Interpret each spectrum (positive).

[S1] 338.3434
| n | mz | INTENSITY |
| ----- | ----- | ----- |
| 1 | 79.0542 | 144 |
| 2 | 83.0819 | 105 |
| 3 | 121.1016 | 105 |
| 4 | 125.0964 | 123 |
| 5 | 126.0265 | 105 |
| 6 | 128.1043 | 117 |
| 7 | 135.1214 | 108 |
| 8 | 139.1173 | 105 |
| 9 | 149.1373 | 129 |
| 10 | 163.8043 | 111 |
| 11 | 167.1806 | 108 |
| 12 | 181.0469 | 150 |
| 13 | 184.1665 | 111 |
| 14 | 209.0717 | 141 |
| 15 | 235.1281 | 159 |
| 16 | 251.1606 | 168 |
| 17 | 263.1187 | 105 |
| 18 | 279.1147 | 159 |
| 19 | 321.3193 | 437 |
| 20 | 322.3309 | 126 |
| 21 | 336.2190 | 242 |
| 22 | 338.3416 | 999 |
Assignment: Tentative composition C22H44NO+. A better scan would help confirm this. Retention 13.8 min.

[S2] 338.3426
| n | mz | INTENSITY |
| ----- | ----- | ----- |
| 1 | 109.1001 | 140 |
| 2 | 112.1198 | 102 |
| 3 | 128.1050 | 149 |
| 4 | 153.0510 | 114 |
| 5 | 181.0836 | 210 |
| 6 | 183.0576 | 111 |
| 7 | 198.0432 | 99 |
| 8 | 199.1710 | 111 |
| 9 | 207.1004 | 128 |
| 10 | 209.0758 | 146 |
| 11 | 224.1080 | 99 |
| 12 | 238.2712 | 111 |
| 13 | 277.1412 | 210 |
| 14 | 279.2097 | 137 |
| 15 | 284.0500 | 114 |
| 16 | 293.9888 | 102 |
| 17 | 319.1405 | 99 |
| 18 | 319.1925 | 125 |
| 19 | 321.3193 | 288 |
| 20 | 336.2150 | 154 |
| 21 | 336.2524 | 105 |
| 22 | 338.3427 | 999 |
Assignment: Tentative composition C22H44NO+. A better scan would help confirm this. Retention 13.8 min.

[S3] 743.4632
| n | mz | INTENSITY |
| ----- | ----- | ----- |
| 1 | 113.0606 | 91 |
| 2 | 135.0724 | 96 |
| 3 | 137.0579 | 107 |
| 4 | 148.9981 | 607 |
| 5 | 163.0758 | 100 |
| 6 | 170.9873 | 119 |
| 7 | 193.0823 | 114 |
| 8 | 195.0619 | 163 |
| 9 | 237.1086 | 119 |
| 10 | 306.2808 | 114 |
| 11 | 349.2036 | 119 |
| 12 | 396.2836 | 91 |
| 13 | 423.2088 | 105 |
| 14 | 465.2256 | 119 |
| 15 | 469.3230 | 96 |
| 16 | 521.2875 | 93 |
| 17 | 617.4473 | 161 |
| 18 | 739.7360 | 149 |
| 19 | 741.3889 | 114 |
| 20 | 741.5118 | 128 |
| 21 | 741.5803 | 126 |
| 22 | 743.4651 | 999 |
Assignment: Tentative composition C41H69NaO8P+. Another ion of the same compound would help confirm this. Retention 13.8 min.

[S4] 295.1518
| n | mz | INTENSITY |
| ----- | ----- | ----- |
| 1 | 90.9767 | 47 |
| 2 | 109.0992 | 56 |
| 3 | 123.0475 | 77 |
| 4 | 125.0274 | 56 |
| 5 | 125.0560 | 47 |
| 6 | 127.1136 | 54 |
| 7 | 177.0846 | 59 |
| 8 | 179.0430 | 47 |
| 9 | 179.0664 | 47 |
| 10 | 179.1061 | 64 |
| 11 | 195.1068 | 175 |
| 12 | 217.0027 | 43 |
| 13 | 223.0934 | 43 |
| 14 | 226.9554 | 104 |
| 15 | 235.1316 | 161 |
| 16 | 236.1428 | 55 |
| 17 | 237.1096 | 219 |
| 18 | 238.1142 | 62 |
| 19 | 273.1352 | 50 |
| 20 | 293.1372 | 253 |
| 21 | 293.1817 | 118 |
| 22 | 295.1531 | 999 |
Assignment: Tentative composition C14H24NaO5+. Retention 13.8 min.

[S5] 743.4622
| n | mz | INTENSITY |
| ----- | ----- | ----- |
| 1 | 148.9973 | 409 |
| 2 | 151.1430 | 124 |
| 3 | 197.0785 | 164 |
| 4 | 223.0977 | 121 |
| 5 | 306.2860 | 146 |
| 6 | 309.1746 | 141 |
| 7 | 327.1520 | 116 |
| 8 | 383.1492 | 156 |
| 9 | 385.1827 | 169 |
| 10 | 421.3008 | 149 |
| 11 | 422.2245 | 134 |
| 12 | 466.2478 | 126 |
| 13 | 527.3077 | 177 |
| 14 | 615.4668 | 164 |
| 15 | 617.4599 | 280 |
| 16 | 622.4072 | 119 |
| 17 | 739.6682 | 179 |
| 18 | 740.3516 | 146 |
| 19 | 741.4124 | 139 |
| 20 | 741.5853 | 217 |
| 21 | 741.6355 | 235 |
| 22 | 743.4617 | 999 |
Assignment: Tentative composition C41H69NaO8P+. Another ion of the same compound would help confirm this. Retention 13.8 min.

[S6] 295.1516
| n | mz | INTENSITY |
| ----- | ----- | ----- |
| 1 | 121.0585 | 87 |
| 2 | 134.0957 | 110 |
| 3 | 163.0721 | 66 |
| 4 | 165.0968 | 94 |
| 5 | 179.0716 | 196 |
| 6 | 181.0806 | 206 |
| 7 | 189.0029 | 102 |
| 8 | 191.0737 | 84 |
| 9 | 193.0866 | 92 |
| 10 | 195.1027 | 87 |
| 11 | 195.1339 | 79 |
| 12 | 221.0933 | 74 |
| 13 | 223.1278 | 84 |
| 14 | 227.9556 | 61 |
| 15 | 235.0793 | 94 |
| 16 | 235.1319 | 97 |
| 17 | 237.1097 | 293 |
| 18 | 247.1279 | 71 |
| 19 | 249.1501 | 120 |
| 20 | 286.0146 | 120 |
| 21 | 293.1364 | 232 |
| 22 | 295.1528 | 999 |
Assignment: Tentative composition C14H24NaO5+. Retention 13.8 min.

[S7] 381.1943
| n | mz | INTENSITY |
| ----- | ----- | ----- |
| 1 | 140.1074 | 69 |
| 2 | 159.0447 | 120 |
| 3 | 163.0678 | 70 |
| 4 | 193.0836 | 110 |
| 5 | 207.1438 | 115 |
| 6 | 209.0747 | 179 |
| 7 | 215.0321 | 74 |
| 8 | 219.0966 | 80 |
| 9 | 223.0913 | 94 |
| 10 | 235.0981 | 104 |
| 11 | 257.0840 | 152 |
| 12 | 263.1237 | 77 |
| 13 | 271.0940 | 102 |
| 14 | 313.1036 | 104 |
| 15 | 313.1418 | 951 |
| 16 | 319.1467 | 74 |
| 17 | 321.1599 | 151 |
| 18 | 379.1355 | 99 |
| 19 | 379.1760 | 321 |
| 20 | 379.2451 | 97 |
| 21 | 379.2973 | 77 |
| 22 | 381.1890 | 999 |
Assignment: Low-mass fragments fit 140.1074 C8H14NO+. Retention 13.8 min.

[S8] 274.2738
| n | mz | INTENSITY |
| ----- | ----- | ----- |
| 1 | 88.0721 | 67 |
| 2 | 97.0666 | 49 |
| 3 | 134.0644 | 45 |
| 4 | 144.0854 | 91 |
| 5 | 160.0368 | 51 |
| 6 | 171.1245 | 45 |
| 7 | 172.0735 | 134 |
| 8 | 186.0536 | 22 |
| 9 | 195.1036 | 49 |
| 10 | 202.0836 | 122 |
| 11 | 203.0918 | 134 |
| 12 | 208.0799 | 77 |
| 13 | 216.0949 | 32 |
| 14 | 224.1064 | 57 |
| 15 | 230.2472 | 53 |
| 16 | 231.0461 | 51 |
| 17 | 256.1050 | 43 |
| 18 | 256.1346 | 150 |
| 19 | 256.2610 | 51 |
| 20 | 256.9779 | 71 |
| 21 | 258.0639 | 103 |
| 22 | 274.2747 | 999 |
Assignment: Ion formula C16H36NO2+; adduct and structure open. A better scan would help confirm this. Retention 13.8 min.

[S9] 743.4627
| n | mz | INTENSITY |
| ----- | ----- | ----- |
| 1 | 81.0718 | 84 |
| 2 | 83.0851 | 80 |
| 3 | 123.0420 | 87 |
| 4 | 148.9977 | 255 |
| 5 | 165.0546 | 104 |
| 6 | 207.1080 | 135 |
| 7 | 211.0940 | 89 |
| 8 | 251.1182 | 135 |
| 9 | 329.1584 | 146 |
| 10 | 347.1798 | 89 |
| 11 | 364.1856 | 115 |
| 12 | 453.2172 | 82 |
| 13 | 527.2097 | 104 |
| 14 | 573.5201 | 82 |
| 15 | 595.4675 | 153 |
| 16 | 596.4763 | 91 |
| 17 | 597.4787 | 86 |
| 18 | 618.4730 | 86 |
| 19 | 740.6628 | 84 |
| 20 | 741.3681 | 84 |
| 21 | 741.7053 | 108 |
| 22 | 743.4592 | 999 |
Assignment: Tentative composition C41H69NaO8P+. Another ion of the same compound would help confirm this. Retention 13.8 min.

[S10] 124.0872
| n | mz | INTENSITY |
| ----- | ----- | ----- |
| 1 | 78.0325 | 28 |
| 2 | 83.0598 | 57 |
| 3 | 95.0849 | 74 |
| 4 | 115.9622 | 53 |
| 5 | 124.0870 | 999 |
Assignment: Tentative composition C6H10N3+. A better scan would help confirm this. Retention 13.9 min.

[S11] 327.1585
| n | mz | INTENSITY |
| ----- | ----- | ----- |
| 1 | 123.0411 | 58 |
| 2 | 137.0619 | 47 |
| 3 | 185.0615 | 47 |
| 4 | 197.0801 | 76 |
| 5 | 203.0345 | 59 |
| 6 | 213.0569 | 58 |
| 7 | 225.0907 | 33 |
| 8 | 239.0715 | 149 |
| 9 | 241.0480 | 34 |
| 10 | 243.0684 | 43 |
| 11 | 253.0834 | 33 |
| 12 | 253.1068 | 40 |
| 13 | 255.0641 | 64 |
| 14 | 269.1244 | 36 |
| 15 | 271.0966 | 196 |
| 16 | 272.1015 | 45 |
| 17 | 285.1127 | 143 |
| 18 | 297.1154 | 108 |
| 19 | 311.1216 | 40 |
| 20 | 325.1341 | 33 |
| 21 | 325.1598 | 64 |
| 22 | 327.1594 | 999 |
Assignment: Ion formula C20H23O4+; adduct and structure open. A better scan would help confirm this. Retention 13.9 min.

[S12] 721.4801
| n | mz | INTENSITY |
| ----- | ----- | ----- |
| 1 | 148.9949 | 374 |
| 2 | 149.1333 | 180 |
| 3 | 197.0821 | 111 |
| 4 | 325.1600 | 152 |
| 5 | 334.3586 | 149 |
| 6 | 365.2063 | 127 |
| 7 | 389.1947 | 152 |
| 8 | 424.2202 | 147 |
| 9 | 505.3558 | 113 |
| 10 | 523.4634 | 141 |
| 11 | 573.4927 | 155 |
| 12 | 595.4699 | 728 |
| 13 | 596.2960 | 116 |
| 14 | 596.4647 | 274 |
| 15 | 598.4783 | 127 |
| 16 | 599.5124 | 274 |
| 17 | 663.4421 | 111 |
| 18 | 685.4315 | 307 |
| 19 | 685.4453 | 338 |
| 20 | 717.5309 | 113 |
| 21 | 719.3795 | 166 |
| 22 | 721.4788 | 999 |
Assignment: Tentative composition C41H70O8P+. A better scan would help confirm this. Retention 13.9 min.

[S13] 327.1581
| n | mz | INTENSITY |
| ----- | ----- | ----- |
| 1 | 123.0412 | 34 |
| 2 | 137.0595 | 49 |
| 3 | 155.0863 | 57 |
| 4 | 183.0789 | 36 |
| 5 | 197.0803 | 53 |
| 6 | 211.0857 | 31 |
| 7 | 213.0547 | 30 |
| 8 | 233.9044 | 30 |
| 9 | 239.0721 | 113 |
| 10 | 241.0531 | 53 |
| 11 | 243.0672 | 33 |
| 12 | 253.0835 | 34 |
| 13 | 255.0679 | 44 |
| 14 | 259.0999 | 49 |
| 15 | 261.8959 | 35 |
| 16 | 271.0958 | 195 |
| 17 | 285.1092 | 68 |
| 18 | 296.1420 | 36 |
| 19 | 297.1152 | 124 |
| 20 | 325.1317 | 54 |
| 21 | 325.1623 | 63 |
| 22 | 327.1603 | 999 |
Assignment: Ion formula C20H23O4+; adduct and structure open. A better scan would help confirm this. Retention 14.0 min.

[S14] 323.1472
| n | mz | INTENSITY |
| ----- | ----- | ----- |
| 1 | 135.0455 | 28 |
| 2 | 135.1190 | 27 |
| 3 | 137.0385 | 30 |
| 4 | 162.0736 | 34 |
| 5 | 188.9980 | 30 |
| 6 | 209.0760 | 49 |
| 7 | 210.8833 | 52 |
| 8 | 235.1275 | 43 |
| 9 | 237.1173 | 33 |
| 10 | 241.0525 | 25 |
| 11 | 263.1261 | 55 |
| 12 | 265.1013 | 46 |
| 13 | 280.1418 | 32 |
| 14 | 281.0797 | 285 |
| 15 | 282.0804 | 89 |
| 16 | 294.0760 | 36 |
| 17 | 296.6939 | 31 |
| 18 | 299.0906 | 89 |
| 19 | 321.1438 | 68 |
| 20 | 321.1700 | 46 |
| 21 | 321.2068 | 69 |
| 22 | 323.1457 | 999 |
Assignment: Tentative composition C15H24NaO6+. The call may need more than this one scan. Retention 14.0 min.

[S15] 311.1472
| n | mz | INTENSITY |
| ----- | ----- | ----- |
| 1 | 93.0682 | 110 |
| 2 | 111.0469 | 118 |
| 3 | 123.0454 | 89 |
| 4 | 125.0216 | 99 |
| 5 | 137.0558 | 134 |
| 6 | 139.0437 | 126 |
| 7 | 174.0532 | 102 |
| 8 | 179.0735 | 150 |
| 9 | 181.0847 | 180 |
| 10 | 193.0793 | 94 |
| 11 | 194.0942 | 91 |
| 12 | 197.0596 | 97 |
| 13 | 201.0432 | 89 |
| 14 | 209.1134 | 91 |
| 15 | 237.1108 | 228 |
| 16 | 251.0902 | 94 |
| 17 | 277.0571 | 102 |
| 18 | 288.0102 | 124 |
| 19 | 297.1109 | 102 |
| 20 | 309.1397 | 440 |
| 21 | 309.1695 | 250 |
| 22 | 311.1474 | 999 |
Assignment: Tentative composition C14H24NaO6+. A better scan would help confirm this. Retention 14.0 min.

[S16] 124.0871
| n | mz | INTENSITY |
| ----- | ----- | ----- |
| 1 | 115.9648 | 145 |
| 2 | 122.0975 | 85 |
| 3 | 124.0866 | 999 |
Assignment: Ion formula C6H10N3+; adduct and structure open. A better scan would help confirm this. Retention 14.0 min.

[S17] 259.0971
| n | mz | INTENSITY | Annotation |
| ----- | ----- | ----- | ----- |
| 1 | 131.0499 | 20 | C9H7O+ |
| 2 | 161.0608 | 18 | C10H9O2+ (C5H6O2 lost) |
| 3 | 172.0780 | 19 |  |
| 4 | 177.0584 | 16 |  |
| 5 | 181.0628 | 16 |  |
| 6 | 189.0532 | 62 |  |
| 7 | 200.0447 | 21 |  |
| 8 | 201.0564 | 30 |  |
| 9 | 203.0351 | 22 |  |
| 10 | 205.0509 | 57 |  |
| 11 | 206.0539 | 16 |  |
| 12 | 213.0553 | 51 | C13H9O3+ (C2H6O lost) |
| 13 | 215.0331 | 20 |  |
| 14 | 217.0481 | 44 |  |
| 15 | 217.0871 | 16 | C13H13O3+ (C2H2O lost) |
| 16 | 227.0703 | 66 | C14H11O3+ (CH4O lost) |
| 17 | 228.0726 | 23 |  |
| 18 | 229.0507 | 203 | C13H9O4+ (C2H6 lost) |
| 19 | 230.0551 | 19 |  |
| 20 | 243.0669 | 57 |  |
| 21 | 244.0687 | 16 |  |
| 22 | 259.0970 | 999 | C15H15O4+ (precursor) |
Assignment: Ion formula C15H15O4+; adduct and structure open. A better scan would help confirm this. Retention 14.0 min.

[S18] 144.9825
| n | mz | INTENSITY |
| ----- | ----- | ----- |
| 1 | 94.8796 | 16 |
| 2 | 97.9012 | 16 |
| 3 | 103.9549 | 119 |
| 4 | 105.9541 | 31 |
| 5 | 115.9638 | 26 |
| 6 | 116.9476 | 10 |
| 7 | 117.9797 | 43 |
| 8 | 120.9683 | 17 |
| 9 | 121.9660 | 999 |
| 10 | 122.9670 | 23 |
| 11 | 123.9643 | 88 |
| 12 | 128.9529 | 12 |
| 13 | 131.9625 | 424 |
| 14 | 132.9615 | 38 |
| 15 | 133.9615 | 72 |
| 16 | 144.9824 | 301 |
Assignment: Reads as inorganic or metal-containing ion. Retention 14.0 min.

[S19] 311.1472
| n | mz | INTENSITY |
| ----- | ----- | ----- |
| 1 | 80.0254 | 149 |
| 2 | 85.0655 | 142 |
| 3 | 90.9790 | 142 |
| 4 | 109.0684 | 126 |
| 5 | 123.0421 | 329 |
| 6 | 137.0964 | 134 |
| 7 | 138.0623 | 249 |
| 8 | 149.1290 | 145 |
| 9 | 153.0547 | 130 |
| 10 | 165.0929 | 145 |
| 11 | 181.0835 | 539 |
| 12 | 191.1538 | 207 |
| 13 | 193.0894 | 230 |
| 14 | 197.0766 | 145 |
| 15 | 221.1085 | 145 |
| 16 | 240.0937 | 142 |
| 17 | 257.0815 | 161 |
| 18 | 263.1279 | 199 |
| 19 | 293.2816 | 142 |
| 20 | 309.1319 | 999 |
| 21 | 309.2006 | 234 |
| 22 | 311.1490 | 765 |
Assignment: Low-mass fragments fit 153.0547 C8H9O3+, 149.1290 C6H17N2O2+, 137.0964 C9H13O+. Retention 14.0 min.

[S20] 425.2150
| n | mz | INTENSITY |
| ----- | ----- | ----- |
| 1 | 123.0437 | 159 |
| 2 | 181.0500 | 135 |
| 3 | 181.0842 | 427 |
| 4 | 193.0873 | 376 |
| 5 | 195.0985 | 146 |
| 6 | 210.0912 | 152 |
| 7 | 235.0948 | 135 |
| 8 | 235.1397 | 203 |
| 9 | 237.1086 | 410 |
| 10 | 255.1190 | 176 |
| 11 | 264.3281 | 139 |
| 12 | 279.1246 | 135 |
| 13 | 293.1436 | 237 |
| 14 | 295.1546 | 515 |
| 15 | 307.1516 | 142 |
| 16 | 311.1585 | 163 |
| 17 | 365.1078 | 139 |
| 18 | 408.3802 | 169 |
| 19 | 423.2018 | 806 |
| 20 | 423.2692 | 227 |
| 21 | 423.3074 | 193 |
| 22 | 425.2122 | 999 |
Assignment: Unassigned. Retention 14.0 min.

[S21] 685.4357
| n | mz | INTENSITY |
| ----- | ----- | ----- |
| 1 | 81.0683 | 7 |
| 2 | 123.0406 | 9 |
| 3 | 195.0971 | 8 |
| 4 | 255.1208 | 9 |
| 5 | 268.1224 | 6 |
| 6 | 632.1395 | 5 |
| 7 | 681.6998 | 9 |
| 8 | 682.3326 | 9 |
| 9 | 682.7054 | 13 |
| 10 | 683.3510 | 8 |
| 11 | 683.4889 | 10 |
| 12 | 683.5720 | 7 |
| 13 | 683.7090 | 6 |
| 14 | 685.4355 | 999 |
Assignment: Ion formula C42H63NaO4P+; adduct and structure open. Another ion of the same compound would help confirm this. Retention 14.0 min.

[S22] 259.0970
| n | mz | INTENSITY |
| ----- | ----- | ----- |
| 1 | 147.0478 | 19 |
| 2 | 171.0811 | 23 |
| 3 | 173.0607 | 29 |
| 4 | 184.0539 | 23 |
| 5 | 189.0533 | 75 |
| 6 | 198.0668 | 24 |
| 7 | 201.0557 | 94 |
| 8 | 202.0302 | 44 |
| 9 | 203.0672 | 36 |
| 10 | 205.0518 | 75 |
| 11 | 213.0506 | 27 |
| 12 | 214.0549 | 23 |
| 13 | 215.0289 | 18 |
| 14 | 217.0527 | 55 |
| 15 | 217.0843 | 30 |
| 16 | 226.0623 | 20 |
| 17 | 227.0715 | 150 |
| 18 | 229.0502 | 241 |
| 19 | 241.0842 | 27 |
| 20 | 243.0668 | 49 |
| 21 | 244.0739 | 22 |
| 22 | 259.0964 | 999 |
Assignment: Ion formula C15H15O4+; adduct and structure open. A better scan would help confirm this. Retention 14.0 min.

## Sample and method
Source: Citrus sinensis
MS platform: maXis 4G
Preparation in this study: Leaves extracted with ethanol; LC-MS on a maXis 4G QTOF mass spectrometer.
This injection: method: maXis 4G LC-MS; material: leaf; extract: ethanol
Data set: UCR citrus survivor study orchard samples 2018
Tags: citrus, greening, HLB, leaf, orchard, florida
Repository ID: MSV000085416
